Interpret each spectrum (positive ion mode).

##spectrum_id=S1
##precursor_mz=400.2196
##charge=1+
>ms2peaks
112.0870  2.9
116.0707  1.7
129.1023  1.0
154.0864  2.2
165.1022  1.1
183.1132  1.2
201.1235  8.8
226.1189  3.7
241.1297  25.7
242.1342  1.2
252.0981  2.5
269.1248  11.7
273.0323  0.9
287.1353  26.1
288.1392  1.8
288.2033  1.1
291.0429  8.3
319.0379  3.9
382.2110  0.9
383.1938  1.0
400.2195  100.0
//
Ion formula probably C17H30N5O6+. Another ion of the same compound would help confirm this. Confidence 0.75. Retention 129 s.
Assigned peaks: 112.0870 = C5H10N3+; 116.0707 = C5H10NO2+; 154.0864 = C8H12NO2+; 165.1022 = C9H13N2O+; 183.1132 = C9H15N2O2+; 226.1189 = C10H16N3O3+; 241.1297 = C10H17N4O3+; 252.0981 = C11H14N3O4+; 269.1248 = C11H17N4O4+; 287.1353 = C11H19N4O5+; 288.2033 = C12H26N5O3+; 400.2195 = precursor

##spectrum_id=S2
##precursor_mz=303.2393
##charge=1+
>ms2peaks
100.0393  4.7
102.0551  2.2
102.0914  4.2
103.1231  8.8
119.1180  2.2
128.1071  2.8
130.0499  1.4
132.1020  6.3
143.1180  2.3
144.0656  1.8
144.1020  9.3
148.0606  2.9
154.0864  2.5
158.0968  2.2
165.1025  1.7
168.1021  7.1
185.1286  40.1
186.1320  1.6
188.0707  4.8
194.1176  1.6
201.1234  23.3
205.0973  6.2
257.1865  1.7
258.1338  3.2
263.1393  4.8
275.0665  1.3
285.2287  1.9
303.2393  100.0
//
C14H31N4O3+; most likely C14H30N4O3 as [M+H]+. No structure assigned. A better scan would help confirm this. Confidence 0.85. Retention 130 s.
Assigned peaks: 100.0393 = C4H6NO2+; 102.0551 = C4H8NO2+; 102.0914 = C5H12NO+; 103.1231 = C5H15N2+; 119.1180 = C5H15N2O+; 128.1071 = C7H14NO+; 132.1020 = C6H14NO2+; 143.1180 = C7H15N2O+; 144.0656 = C6H10NO3+; 144.1020 = C7H14NO2+; 154.0864 = C8H12NO2+; 158.0968 = C11H12N+; 165.1025 = C9H13N2O+; 185.1286 = C9H17N2O2+; 257.1865 = C13H25N2O3+ loss of CH6N2; 285.2287 = C14H29N4O2+ loss of H2O; 303.2393 = precursor
Ranked candidates for C14H30N4O3 [M+H]+: NCCCCCNC(=O)CCC(=O)N(O)CCCCCN (in silico): 0.17; not listed: 0.83

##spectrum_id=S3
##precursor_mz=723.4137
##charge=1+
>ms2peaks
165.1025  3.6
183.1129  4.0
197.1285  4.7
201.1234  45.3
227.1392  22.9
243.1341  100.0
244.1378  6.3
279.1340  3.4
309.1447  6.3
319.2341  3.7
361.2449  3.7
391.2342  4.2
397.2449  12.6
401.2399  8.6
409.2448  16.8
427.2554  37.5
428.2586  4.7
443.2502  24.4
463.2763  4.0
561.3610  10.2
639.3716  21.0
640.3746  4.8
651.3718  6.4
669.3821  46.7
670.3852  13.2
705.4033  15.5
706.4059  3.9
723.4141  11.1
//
[M+H]+ of C31H58N6O13; a weak lead is CC(=O)N(O)CCCCCNC(=O)CCC(=O)N(O)CCCCCNC(=O)CCC(=O)N(O)CCCCCNCC1(O)OC(CO)C(O)C1O or something close to it. Class: Organooxygen compounds. Confidence 0.52. Retention 134 s.
Assigned peaks: 183.1129 = C9H15N2O2+; 197.1285 = C10H17N2O2+; 227.1392 = C11H19N2O3+; 243.1341 = C11H19N2O4+; 309.1447 = C15H21N2O5+; 463.2763 = C20H39N4O8+; 561.3610 = C25H49N6O8+; 669.3821 = C31H53N6O10+ loss of 3 H2O; 705.4033 = C31H57N6O12+ loss of H2O; 723.4141 = precursor
Ranked candidates for C31H58N6O13 [M+H]+: CC(=O)N(O)CCCCCNC(=O)CCC(=O)N(O)CCCCCNC(=O)CCC(=O)N(O)CCCCCNCC1(O)OC(CO)C(O)C1O: 0.39; not listed: 0.61

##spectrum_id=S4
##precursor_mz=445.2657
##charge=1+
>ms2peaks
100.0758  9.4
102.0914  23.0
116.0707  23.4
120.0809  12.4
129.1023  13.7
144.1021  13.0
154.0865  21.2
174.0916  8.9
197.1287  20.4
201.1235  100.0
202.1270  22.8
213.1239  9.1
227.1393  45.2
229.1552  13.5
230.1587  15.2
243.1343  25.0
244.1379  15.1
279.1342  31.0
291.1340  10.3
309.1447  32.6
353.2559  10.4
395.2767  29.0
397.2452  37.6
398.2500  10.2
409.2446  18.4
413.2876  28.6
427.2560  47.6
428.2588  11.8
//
Ion formula probably C20H37N4O7+. Confidence 0.71. Retention 134 s.
Assigned peaks: 100.0758 = C5H10NO+; 102.0914 = C5H12NO+; 116.0707 = C5H10NO2+; 120.0809 = C8H10N+; 129.1023 = C6H13N2O+; 144.1021 = C7H14NO2+; 154.0865 = C8H12NO2+; 174.0916 = C11H12NO+; 197.1287 = C10H17N2O2+; 213.1239 = C10H17N2O3+; 227.1393 = C11H19N2O3+; 229.1552 = C11H21N2O3+; 243.1343 = C11H19N2O4+; 353.2559 = C18H33N4O3+ loss of C2H4O4; 397.2452 = C19H33N4O5+ loss of CH4O2; 409.2446 = C20H33N4O5+ loss of 2 H2O; 427.2560 = C20H35N4O6+ loss of H2O

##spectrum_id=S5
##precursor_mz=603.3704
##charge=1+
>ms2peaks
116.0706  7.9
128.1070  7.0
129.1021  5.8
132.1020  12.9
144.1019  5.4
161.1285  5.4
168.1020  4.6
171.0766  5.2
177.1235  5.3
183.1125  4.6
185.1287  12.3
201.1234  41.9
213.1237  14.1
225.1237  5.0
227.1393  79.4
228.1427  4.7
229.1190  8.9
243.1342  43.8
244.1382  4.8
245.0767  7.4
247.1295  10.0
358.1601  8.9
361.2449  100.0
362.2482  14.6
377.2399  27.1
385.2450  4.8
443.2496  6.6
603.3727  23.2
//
[M+H]+ of C27H50N6O9; probably CC(=O)NCCCCCN(O)C(=O)CCC(=O)NCCCCCN(O)C(=O)CCC(=O)NCCCCCN(O)C(C)=O or a near isomer. Class: Fatty Acyls. Confidence 0.75. Retention 136 s.
Assigned peaks: 116.0706 = C5H10NO2+; 128.1070 = C7H14NO+; 129.1021 = C6H13N2O+; 132.1020 = C6H14NO2+; 144.1019 = C7H14NO2+; 161.1285 = C7H17N2O2+; 168.1020 = C9H14NO2+; 171.0766 = C7H11N2O3+; 177.1235 = C7H17N2O3+; 183.1125 = C9H15N2O2+; 185.1287 = C9H17N2O2+; 213.1237 = C10H17N2O3+; 225.1237 = C11H17N2O3+; 227.1393 = C11H19N2O3+; 243.1342 = C11H19N2O4+; 245.0767 = C9H13N2O6+; 361.2449 = C16H33N4O5+; 377.2399 = C16H33N4O6+; 443.2496 = C20H35N4O7+; 603.3727 = precursor
Ranked candidates for C27H50N6O9 [M+H]+: CC(=O)NCCCCCN(O)C(=O)CCC(=O)NCCCCCN(O)C(=O)CCC(=O)NCCCCCN(O)C(C)=O: 0.43; not listed: 0.57

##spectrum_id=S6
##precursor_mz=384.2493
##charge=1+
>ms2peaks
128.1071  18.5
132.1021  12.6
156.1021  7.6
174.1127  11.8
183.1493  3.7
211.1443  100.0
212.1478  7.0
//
C19H34N3O5+; most likely C19H33N3O5 as [M+H]+. No structure assigned. A better scan would help confirm this. Confidence 0.87. Retention 138 s.
Assigned peaks: 128.1071 = C7H14NO+; 132.1021 = C6H14NO2+; 156.1021 = C8H14NO2+; 174.1127 = C8H16NO3+; 211.1443 = C11H19N2O2+

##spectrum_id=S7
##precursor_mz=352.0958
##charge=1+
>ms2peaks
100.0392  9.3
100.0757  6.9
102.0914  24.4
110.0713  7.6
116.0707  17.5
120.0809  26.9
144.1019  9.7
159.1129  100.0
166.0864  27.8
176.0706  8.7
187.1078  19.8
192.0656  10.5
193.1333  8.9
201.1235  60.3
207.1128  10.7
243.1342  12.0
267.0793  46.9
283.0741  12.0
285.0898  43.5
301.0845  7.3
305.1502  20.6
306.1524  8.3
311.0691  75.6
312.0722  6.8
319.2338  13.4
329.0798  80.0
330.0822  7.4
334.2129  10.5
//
Fragments with one fitting formula: 144.1019 C7H14NO2+, 120.0809 C8H10N+, 116.0707 C5H10NO2+, 110.0713 C5H8N3+, 102.0914 C5H12NO+, 100.0757 C5H10NO+, 100.0392 C4H6NO2+. Possible markers: 120.0809 (phenylalanine immonium). Formula: undetermined. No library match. Retention 138 s.

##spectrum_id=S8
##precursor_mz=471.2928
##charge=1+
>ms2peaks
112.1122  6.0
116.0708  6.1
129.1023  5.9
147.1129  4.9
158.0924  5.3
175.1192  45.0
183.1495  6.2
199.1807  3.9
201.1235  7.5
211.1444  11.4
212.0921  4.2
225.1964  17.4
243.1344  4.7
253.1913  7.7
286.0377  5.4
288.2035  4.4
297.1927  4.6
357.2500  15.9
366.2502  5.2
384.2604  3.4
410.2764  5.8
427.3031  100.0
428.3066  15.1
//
Neutral losses: CO2 to 427.3031. Fragments with one fitting formula: 158.0924 C6H12N3O2+, 129.1023 C6H13N2O+, 116.0708 C5H10NO2+, 112.1122 C7H14N+. Candidate ion formulas, none certain: C21H39N6O6+ 0.21. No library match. Retention 139 s.

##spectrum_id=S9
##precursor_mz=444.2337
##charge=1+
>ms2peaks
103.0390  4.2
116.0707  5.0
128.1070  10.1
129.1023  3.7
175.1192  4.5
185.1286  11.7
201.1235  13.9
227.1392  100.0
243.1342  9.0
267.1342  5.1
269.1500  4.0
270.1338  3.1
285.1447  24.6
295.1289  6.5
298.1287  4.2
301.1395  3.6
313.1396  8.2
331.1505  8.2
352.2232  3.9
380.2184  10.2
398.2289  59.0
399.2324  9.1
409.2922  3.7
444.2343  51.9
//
Ion formula probably C20H34N3O8+. Confidence 0.65. Retention 141 s.
Assigned peaks: 103.0390 = C4H7O3+; 116.0707 = C5H10NO2+; 128.1070 = C7H14NO+; 185.1286 = C9H17N2O2+; 227.1392 = C11H19N2O3+; 243.1342 = C11H19N2O4+; 267.1342 = C13H19N2O4+; 285.1447 = C13H21N2O5+; 295.1289 = C14H19N2O5+; 298.1287 = C14H20NO6+; 313.1396 = C14H21N2O6+; 331.1505 = C14H23N2O7+; 380.2184 = C19H30N3O5+ loss of CH2O2 + H2O; 398.2289 = C19H32N3O6+ loss of CH2O2; 444.2343 = precursor

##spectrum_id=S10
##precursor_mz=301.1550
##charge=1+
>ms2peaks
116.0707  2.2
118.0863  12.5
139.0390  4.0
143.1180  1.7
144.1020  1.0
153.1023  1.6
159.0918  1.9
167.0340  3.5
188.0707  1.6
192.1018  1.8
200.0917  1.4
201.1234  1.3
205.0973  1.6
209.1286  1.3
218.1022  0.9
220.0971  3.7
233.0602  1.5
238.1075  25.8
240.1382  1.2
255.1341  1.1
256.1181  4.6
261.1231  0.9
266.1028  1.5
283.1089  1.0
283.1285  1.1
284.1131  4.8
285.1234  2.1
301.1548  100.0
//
Ion formula C17H21N2O3+; adduct and structure open. A better scan would help confirm this. Retention 141 s.

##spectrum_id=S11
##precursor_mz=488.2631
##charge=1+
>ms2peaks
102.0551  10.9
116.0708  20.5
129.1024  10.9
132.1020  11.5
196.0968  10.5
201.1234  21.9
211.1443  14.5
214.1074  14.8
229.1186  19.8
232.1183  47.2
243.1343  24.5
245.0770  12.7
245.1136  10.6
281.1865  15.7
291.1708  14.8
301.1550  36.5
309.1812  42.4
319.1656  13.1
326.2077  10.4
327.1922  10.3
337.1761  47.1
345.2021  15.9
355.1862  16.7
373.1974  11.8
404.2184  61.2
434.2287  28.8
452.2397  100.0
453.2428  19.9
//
C22H38N3O9+; most likely C22H37N3O9 as [M+H]+. No structure assigned. Confidence 0.73. Retention 142 s.
Assigned peaks: 102.0551 = C4H8NO2+; 116.0708 = C5H10NO2+; 129.1024 = C6H13N2O+; 132.1020 = C6H14NO2+; 196.0968 = C10H14NO3+; 211.1443 = C11H19N2O2+; 214.1074 = C10H16NO4+; 229.1186 = C10H17N2O4+; 232.1183 = C10H18NO5+; 243.1343 = C11H19N2O4+; 245.0770 = C9H13N2O6+; 245.1136 = C10H17N2O5+; 281.1865 = C15H25N2O3+; 291.1708 = C16H23N2O3+; 309.1812 = C16H25N2O4+; 326.2077 = C16H28N3O4+; 327.1922 = C16H27N2O5+; 337.1761 = C17H25N2O5+; 345.2021 = C16H29N2O6+; 355.1862 = C17H27N2O6+; 373.1974 = C17H29N2O7+; 404.2184 = C21H30N3O5+ loss of CH8O4; 434.2287 = C22H32N3O6+ loss of 3 H2O; 452.2397 = C22H34N3O7+ loss of 2 H2O

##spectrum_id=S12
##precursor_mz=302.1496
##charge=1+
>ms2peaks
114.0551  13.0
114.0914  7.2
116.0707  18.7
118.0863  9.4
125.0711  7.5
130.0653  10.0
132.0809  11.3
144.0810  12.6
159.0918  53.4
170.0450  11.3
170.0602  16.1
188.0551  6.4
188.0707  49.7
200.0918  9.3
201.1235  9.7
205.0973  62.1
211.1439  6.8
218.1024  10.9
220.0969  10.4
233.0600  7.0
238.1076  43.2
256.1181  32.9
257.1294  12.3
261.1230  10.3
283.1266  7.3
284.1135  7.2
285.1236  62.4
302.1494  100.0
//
[M+H]+ of C16H19N3O3; a weak lead is prolyltryptophan, O=C(O)C(Cc1c[nH]c2ccccc12)NC(=O)C1CCCN1 or something close to it. Class: Carboxylic acids and derivatives. Confidence 0.51. Retention 143 s.
Assigned peaks: 114.0551 = C5H8NO2+; 114.0914 = C6H12NO+; 116.0707 = C5H10NO2+; 118.0863 = C5H12NO2+; 125.0711 = C6H9N2O+; 130.0653 = C9H8N+; 132.0809 = C9H10N+; 144.0810 = C10H10N+; 159.0918 = C10H11N2+; 170.0602 = C11H8NO+; 188.0707 = C11H10NO2+; 205.0973 = C11H13N2O2+ loss of C5H7NO; 220.0969 = C12H14NO3+ loss of C4H6N2; 257.1294 = C15H17N2O2+ loss of CH3NO; 261.1230 = C14H17N2O3+ loss of C2H3N; 285.1236 = C16H17N2O3+ loss of NH3; 302.1494 = precursor
Ranked candidates for C16H19N3O3 [M+H]+: prolyltryptophan, O=C(O)C(Cc1c[nH]c2ccccc12)NC(=O)C1CCCN1: 0.35; not listed: 0.65

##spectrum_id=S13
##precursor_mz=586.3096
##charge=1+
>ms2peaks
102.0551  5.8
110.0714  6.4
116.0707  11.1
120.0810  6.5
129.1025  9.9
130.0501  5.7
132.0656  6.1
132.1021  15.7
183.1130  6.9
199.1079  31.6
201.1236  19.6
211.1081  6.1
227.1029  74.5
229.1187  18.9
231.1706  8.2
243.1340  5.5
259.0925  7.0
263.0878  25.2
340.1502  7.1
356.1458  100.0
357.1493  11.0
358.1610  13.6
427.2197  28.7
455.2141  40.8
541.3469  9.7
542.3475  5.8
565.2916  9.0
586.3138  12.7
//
C26H44N5O10+; most likely C26H43N5O10 as [M+H]+. No structure assigned. Confidence 0.84. Retention 145 s.
Assigned peaks: 102.0551 = C4H8NO2+; 110.0714 = C5H8N3+; 116.0707 = C5H10NO2+; 120.0810 = C8H10N+; 129.1025 = C6H13N2O+; 130.0501 = C5H8NO3+; 132.0656 = C5H10NO3+; 132.1021 = C6H14NO2+; 183.1130 = C9H15N2O2+; 199.1079 = C9H15N2O3+; 211.1081 = C10H15N2O3+; 227.1029 = C10H15N2O4+; 229.1187 = C10H17N2O4+; 231.1706 = C11H23N2O3+; 243.1340 = C11H19N2O4+; 259.0925 = C10H15N2O6+; 263.0878 = C9H15N2O7+; 340.1502 = C15H22N3O6+; 356.1458 = C15H22N3O7+; 358.1610 = C15H24N3O7+; 427.2197 = C19H31N4O7+; 455.2141 = C20H31N4O8+; 586.3138 = precursor

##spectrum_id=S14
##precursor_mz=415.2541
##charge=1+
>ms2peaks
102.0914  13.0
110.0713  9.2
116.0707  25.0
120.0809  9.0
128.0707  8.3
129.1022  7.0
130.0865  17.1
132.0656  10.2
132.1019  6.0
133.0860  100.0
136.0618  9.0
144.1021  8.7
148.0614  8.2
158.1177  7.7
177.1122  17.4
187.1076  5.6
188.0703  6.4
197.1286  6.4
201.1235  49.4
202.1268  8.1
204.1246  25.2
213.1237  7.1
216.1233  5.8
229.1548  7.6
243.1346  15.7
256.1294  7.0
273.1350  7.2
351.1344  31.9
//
Likely Nonaethylene glycol, OCCOCCOCCOCCOCCOCCOCCOCCOCCO (C18H38O10, [M+H]+). Much of the strong signal is not assigned to this ion. Retention 145 s.

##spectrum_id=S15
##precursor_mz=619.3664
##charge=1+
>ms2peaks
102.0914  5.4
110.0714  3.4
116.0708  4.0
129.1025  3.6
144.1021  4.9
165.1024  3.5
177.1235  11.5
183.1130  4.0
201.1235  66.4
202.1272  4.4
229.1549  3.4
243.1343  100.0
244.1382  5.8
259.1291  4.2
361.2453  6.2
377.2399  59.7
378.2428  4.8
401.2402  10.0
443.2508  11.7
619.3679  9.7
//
[M+H]+ of C27H50N6O10; a weak lead is CC(=O)N(O)CCCCCNC(=O)CCC(=O)N(O)CCCCCN(O)C(=O)CCC(=O)NCCCCCN(O)C(C)=O or something close to it. Class: Fatty Acyls. Confidence 0.52. Retention 147 s.
Assigned peaks: 102.0914 = C5H12NO+; 116.0708 = C5H10NO2+; 144.1021 = C7H14NO2+; 177.1235 = C7H17N2O3+; 183.1130 = C9H15N2O2+; 243.1343 = C11H19N2O4+; 259.1291 = C11H19N2O5+; 361.2453 = C16H33N4O5+; 377.2399 = C16H33N4O6+; 401.2402 = C18H33N4O6+; 443.2508 = C20H35N4O7+; 619.3679 = precursor

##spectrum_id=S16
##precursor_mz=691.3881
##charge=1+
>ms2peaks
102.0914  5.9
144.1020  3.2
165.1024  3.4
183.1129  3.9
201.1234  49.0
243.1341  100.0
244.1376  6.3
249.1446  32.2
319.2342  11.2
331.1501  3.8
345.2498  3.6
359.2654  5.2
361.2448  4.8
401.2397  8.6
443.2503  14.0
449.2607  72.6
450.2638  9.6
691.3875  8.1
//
C30H55N6O12+; most likely C30H54N6O12 as [M+H]+. No structure assigned. Confidence 0.71. Retention 149 s.
Assigned peaks: 102.0914 = C5H12NO+; 243.1341 = C11H19N2O4+; 249.1446 = C10H21N2O5+; 319.2342 = C14H31N4O4+; 359.2654 = C17H35N4O4+; 361.2448 = C16H33N4O5+; 449.2607 = C19H37N4O8+; 691.3875 = precursor

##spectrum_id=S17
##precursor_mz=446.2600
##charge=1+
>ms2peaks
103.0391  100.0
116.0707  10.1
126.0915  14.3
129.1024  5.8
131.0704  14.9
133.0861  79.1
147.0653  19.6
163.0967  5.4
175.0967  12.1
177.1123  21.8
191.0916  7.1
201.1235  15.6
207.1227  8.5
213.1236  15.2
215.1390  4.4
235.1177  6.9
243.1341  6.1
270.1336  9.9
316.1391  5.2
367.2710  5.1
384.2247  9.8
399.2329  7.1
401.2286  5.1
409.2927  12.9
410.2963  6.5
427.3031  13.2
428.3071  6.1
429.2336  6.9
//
Ion formula probably C19H36N5O7+. A better scan would help confirm this. Confidence 0.73. Retention 150 s.
Assigned peaks: 103.0391 = C4H7O3+; 116.0707 = C5H10NO2+; 126.0915 = C7H12NO+; 129.1024 = C6H13N2O+; 131.0704 = C6H11O3+; 133.0861 = C6H13O3+; 147.0653 = C6H11O4+; 163.0967 = C7H15O4+; 175.0967 = C8H15O4+; 177.1123 = C8H17O4+; 191.0916 = C8H15O5+; 207.1227 = C9H19O5+; 213.1236 = C10H17N2O3+; 215.1390 = C10H19N2O3+; 235.1177 = C10H19O6+; 243.1341 = C11H19N2O4+; 270.1336 = C13H20NO5+; 316.1391 = C14H22NO7+; 384.2247 = C17H30N5O5+ loss of C2H6O2; 429.2336 = C19H33N4O7+ loss of NH3

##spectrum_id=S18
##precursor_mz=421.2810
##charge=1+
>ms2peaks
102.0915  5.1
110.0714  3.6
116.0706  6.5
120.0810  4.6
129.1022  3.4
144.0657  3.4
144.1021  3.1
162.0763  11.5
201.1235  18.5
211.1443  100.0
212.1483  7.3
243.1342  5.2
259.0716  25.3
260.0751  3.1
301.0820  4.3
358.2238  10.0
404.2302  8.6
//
Ion formula probably C22H37N4O4+. A better scan would help confirm this. Confidence 0.73. Retention 150 s.
Assigned peaks: 102.0915 = C5H12NO+; 116.0706 = C5H10NO2+; 120.0810 = C8H10N+; 162.0763 = C6H12NO4+; 211.1443 = C11H19N2O2+; 243.1342 = C11H19N2O4+

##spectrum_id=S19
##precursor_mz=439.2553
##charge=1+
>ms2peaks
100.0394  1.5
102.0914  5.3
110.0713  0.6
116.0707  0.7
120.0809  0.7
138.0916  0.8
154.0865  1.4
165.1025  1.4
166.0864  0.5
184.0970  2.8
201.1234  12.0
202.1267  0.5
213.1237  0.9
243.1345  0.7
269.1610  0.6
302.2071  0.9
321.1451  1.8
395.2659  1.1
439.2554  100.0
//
Ion formula probably C21H35N4O6+. Confidence 0.64. Retention 152 s.
Assigned peaks: 100.0394 = C4H6NO2+; 102.0914 = C5H12NO+; 110.0713 = C5H8N3+; 116.0707 = C5H10NO2+; 120.0809 = C8H10N+; 138.0916 = C8H12NO+; 154.0865 = C8H12NO2+; 165.1025 = C9H13N2O+; 166.0864 = C9H12NO2+; 184.0970 = C9H14NO3+; 213.1237 = C10H17N2O3+; 243.1345 = C11H19N2O4+; 269.1610 = C12H21N4O3+; 302.2071 = C14H28N3O4+; 321.1451 = C16H21N2O5+; 395.2659 = C20H35N4O4+ loss of CO2; 439.2554 = precursor

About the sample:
Organism: Streptomyces sp. BK340
Instrument: Q Exactive
Material: culture supernatant
Extract: methanol-water (1:1)
Medium: R2A
Method: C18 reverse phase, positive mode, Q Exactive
Strain: Streptomyces sp. BK340
Dataset: Populus trees 153 microbial isolates
Accession: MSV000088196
